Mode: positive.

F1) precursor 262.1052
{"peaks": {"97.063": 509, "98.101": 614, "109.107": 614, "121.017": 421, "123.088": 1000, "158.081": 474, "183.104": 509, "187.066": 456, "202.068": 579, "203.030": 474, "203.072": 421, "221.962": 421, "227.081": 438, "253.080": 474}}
Ion formula probably C12H17NNaO4+. This ion alone may not settle the call. Retention time: 141 s.

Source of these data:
Sample origin: Homo sapiens
Instrument: maXis
Material: feces
Title: Danone fermentation study
Accession: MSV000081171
